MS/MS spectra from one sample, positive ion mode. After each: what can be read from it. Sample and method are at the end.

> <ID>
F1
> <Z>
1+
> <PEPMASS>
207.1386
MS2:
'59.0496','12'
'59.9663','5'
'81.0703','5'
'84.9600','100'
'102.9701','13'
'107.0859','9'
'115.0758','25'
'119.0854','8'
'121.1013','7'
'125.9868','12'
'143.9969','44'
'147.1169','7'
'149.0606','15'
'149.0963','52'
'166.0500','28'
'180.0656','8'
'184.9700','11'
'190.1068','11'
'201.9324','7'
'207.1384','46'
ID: The ion is C13H19O2+. A better scan would help confirm this. Some main peaks are unassigned, so the spectrum may be mixed. Elutes at 8.1 min.

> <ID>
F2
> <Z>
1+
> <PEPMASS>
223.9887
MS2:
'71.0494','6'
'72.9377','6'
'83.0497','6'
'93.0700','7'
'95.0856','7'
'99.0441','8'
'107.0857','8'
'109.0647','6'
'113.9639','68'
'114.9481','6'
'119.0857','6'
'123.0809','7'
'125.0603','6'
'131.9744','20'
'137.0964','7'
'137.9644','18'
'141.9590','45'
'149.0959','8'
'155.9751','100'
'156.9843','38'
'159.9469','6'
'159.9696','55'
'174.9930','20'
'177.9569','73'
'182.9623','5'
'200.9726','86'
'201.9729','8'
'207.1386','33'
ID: Likely inorganic or metal-containing ion. A better scan would help confirm this. Confidence 0.78. Elutes at 8.1 min.

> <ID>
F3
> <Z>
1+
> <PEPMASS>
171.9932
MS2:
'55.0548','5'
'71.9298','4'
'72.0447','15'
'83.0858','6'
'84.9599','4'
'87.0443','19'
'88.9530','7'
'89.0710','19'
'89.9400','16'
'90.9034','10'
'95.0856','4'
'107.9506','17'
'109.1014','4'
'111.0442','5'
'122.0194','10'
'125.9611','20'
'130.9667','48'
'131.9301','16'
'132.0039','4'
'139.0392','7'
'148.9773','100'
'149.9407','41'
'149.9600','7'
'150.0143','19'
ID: Likely inorganic or metal-containing ion. Confidence 0.80. Elutes at 8.1 min.

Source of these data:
Sample origin: Homo sapiens
Acquired on: Q Exactive
Study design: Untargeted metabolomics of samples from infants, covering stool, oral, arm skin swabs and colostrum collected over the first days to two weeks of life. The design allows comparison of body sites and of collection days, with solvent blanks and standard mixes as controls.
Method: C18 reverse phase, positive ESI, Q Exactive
Material: arm skin swab
Extract: ethanol-water (9:1)
Time: day 5
